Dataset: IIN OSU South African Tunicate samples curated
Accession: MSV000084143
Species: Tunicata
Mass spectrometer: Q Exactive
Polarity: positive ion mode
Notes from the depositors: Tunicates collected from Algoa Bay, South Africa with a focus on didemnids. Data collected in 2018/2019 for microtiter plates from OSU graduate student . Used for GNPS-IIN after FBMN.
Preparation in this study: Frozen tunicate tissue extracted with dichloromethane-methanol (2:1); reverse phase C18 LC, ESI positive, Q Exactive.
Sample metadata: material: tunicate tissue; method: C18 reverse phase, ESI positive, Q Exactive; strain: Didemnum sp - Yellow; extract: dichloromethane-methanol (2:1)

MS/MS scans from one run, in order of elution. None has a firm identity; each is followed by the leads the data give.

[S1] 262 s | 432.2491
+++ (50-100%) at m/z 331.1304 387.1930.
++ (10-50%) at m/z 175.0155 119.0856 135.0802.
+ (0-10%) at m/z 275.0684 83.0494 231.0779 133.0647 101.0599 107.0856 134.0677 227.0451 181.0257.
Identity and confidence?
Fragments with one fitting formula: 119.0856 C9H11+, 83.0494 C5H7O+. No confident formula. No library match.

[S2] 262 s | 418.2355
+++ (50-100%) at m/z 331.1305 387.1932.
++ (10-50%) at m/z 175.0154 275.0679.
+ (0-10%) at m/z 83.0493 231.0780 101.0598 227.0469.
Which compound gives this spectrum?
Losses from the precursor: CH5N to 387.1932. Formula candidates: C20H37NO6P+ (100% of fragment height). Top candidate: [M+H]+ of C20H36NO6P. Assuming C20H37NO6P+: fragments: 387.1932 C19H32O6P+, 331.1305 C15H24O6P+, 275.0679 C11H16O6P+, 231.0780 C10H16O4P+, 175.0154 C6H8O4P+, 83.0493 C5H7O+. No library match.

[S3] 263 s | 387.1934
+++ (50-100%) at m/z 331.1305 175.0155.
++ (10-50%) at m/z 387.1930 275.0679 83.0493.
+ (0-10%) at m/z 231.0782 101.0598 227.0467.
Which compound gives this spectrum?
Losses from the precursor: C4H8 to 331.1305. Formula candidates: C19H32O6P+ (100% of fragment height); C24H28NaO3+ (100% of fragment height). Assuming C19H32O6P+: peaks explained: 331.1305 C15H24O6P+, 275.0679 C11H16O6P+, 231.0782 C10H16O4P+, 227.0467 C10H12O4P+, 175.0155 C6H8O4P+, 101.0598 C5H9O2+, 83.0493 C5H7O+. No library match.

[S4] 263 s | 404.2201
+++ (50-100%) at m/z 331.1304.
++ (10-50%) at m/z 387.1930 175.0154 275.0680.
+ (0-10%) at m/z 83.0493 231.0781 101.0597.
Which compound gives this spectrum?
Likely metal adduct ion.

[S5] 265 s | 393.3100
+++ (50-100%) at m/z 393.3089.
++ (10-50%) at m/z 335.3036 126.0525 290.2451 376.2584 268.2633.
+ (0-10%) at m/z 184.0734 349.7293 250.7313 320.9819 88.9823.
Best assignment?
[M+Na]+ of C21H42N2O3; probably Myristamidopropyl betaine, CCCCCCCCCCCCCC(=O)NCCC[N+](C)(C)CC(=O)[O-] or a near isomer. Class: Carboxylic acids and derivatives.
Candidates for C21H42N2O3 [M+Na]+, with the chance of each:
0.72 Myristamidopropyl betaine, CCCCCCCCCCCCCC(=O)NCCC[N+](C)(C)CC(=O)[O-]
0.28 other
Fragment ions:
393.3089: precursor
335.3036: C19H40N2NaO+
290.2451: C17H33NNaO+
268.2633: C17H34NO+
126.0525: C4H9NNaO2+

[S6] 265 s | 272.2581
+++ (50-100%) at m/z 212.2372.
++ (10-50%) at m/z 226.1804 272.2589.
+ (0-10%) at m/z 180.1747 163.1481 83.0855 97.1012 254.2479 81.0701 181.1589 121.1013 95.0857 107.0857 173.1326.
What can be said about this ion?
Ion C16H34NO2+, likely [M+H]+ of C16H33NO2; structure open.
Fragment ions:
272.2589: precursor
254.2479: C16H32NO+
212.2372: C14H30N+
97.1012: C7H13+
83.0855: C6H11+

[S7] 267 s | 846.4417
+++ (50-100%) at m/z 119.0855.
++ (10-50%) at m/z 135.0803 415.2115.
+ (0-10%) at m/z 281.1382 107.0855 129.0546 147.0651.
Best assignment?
Fragments with one fitting formula: 135.0803 C9H11O+, 119.0855 C9H11+, 107.0855 C8H11+. No confident formula. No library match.

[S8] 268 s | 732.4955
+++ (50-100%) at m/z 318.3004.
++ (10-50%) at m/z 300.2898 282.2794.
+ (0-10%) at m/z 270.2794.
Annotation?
Formula candidates: C42H71NO7P+ (100% of fragment height). Top candidate: [M+H]+ of C42H70NO7P. Assuming C42H71NO7P+: fragments: 318.3004 C18H40NO3+, 300.2898 C18H38NO2+, 282.2794 C18H36NO+. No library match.

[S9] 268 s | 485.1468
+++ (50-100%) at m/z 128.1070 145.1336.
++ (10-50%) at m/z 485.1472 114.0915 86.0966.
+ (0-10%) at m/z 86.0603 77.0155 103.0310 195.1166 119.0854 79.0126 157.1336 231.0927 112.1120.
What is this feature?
Fragments with one fitting formula: 145.1336 C7H17N2O+, 128.1070 C7H14NO+, 114.0915 C6H12NO+, 86.0966 C5H12N+, 86.0603 C4H8NO+. No confident formula. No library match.

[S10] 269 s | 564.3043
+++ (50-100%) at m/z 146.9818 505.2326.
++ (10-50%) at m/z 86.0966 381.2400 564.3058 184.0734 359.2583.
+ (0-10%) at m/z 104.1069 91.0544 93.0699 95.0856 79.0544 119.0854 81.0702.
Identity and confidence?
Likely the lipid LPC 20:5 (C28H48NO7P, [M+Na]+).
Fragment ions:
564.3058: precursor
505.2326: C25H39NaO7P+
359.2583: C23H35O3+
146.9818: C2H5NaO4P+
119.0854: C9H11+
104.1069: C5H14NO+
95.0856: C7H11+
93.0699: C7H9+
91.0544: C7H7+
86.0966: C5H12N+
81.0702: C6H9+
79.0544: C6H7+

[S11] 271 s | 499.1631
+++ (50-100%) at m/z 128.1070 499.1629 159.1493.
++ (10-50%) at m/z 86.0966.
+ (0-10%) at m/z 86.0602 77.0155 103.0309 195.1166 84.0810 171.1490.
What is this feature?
Fragments with one fitting formula: 159.1493 C8H19N2O+, 128.1070 C7H14NO+, 86.0966 C5H12N+, 86.0602 C4H8NO+. No confident formula. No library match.

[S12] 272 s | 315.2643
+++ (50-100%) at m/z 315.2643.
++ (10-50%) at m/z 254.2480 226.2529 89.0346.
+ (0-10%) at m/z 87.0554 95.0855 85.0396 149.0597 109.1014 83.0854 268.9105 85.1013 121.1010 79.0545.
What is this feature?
Ion C17H35N2O3+, likely [M+H]+ of C17H34N2O3; structure open.
Fragment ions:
315.2643: precursor
254.2480: C16H32NO+
226.2529: C15H32N+
149.0597: C9H9O2+
121.1010: C9H13+
109.1014: C8H13+
95.0855: C7H11+
89.0346: C2H5N2O2+
87.0554: C3H7N2O+
85.1013: C6H13+
85.0396: C3H5N2O+
83.0854: C6H11+
79.0545: C6H7+

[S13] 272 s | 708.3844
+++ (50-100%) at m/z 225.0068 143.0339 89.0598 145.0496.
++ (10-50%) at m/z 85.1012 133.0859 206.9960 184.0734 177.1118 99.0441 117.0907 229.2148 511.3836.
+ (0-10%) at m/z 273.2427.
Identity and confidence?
Fragments with one fitting formula: 145.0496 C6H9O4+, 133.0859 C6H13O3+, 99.0441 C5H7O2+, 89.0598 C4H9O2+, 85.1012 C6H13+. No confident formula. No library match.

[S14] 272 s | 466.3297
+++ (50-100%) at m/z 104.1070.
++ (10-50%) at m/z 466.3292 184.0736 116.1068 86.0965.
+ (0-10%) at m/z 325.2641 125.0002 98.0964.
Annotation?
Tentatively the lipid LPC O-15:1 (C23H48NO6P, [M+H]+).
Fragment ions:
466.3292: precursor
125.0002: C2H6O4P+
116.1068: C6H14NO+
104.1070: C5H14NO+
86.0965: C5H12N+

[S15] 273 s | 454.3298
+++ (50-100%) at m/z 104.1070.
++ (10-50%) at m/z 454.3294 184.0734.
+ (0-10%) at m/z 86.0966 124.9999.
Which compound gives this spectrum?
Likely the lipid LPC O-14:0 (C22H48NO6P, [M+H]+).
Fragment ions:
454.3294: precursor
124.9999: C2H6O4P+
104.1070: C5H14NO+
86.0966: C5H12N+

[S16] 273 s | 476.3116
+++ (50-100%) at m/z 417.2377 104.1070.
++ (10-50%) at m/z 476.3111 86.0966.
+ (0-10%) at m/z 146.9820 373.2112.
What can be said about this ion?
Likely the lipid LPC O-14:0 (C22H48NO6P, [M+Na]+).
Fragment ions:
476.3111: precursor
417.2377: C19H39NaO6P+
146.9820: C2H5NaO4P+
104.1070: C5H14NO+
86.0966: C5H12N+

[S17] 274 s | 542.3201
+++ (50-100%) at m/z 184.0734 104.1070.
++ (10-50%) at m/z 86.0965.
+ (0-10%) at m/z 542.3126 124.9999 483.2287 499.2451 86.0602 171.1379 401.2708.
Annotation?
Fragments with one fitting formula: 104.1070 C5H14NO+, 86.0965 C5H12N+. Formula candidates: C26H50NNaO7P+ (79% of fragment height). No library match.

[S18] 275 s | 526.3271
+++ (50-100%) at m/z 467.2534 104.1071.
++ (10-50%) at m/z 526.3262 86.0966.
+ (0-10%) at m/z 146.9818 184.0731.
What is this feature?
Likely the lipid LPC O-18:3 (C26H50NO6P, [M+Na]+). Another ion of the same compound would help confirm this.
Fragment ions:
526.3262: precursor
467.2534: C23H41NaO6P+
146.9818: C2H5NaO4P+
104.1071: C5H14NO+
86.0966: C5H12N+

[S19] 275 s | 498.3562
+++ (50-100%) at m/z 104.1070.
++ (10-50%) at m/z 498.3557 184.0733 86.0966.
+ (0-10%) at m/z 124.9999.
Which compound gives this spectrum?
Ion C24H53NO7P+, likely [M+H]+ of C24H52NO7P; structure open. Class: Glycerophospholipids.
Candidates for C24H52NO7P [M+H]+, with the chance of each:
0.30 1-O-(1-hydroxyhexadecyl)-glycero-3-phosphocholine, CCCCCCCCCCCCCCCC(O)OCC(O)COP(=O)([O-])OCC[N+](C)(C)C
0.03 CCCCCCCCCCCCCCC(O)COCC(O)COP(=O)([O-])OCC[N+](C)(C)C (in silico)
0.67 other
Fragment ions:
498.3557: precursor
124.9999: C2H6O4P+
104.1070: C5H14NO+
86.0966: C5H12N+

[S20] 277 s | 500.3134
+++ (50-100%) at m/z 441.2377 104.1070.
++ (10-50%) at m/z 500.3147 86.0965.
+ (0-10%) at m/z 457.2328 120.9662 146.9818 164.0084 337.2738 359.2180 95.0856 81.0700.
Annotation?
Tentatively the lipid LPC O-16:2 (C24H48NO6P, [M+Na]+).
Fragment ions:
500.3147: precursor
441.2377: C21H39NaO6P+
337.2738: C21H37O3+
164.0084: C2H8NNaO4P+
146.9818: C2H5NaO4P+
104.1070: C5H14NO+
86.0965: C5H12N+

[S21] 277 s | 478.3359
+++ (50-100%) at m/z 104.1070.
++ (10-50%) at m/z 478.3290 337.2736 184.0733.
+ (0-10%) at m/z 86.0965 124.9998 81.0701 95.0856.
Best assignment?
Fragments with one fitting formula: 104.1070 C5H14NO+, 86.0965 C5H12N+. Formula candidates: C24H48NO8+ (91% of fragment height). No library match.

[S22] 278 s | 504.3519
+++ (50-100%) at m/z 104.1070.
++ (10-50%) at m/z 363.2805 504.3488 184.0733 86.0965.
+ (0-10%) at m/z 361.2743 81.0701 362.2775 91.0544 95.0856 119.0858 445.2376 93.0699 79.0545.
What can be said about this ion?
Fragments with one fitting formula: 119.0858 C9H11+, 104.1070 C5H14NO+, 95.0856 C7H11+, 93.0699 C7H9+, 91.0544 C7H7+, 86.0965 C5H12N+, 81.0701 C6H9+, 79.0545 C6H7+. No confident formula. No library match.

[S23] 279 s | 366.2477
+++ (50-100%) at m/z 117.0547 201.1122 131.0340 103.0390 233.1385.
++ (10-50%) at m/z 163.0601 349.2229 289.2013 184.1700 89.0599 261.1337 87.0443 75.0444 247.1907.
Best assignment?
Fragments with one fitting formula: 131.0340 C5H7O4+, 117.0547 C5H9O3+, 103.0390 C4H7O3+, 89.0599 C4H9O2+, 87.0443 C4H7O2+, 75.0444 C3H7O2+. No confident formula. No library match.

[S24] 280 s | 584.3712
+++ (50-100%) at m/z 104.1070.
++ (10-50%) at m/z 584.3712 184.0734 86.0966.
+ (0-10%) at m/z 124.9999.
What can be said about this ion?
Best ion formula, uncertain: C31H55NO7P+. Class: Glycerophospholipids.
Fragment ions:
584.3712: precursor
124.9999: C2H6O4P+
104.1070: C5H14NO+
86.0966: C5H12N+

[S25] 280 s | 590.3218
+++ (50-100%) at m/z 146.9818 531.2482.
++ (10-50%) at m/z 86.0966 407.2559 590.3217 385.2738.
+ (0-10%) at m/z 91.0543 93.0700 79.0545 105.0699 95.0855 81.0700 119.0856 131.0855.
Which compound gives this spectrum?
Tentatively the lipid LPC 22:6 (C30H50NO7P, [M+Na]+).
Fragment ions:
590.3217: precursor
531.2482: C27H41NaO7P+
385.2738: C25H37O3+
146.9818: C2H5NaO4P+
119.0856: C9H11+
105.0699: C8H9+
95.0855: C7H11+
93.0700: C7H9+
91.0543: C7H7+
86.0966: C5H12N+
81.0700: C6H9+
79.0545: C6H7+

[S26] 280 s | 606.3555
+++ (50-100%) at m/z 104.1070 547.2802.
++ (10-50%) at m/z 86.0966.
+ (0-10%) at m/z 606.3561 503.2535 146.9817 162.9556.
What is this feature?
Tentatively the lipid LPC 23:5 (C31H54NO7P, [M+Na]+).
Fragment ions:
606.3561: precursor
547.2802: C28H45NaO7P+
503.2535: C26H41NaO6P+
146.9817: C2H5NaO4P+
104.1070: C5H14NO+
86.0966: C5H12N+

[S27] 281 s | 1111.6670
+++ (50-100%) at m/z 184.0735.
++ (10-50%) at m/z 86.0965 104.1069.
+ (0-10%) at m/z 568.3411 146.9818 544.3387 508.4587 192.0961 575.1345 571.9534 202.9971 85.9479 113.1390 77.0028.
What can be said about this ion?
Fragments with one fitting formula: 104.1069 C5H14NO+, 86.0965 C5H12N+. No confident formula. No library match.

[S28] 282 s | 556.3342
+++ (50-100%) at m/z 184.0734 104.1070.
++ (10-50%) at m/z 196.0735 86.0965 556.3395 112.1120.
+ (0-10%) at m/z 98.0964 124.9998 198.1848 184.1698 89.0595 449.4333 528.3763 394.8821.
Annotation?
Fragments with one fitting formula: 112.1120 C7H14N+, 104.1070 C5H14NO+, 98.0964 C6H12N+, 86.0965 C5H12N+. No confident formula. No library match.

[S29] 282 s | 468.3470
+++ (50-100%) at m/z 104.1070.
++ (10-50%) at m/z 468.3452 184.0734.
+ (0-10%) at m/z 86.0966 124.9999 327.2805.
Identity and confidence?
Best ion formula, uncertain: C23H51NO6P+. This scan alone may not settle the call.
Fragment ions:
468.3452: precursor
124.9999: C2H6O4P+
104.1070: C5H14NO+
86.0966: C5H12N+
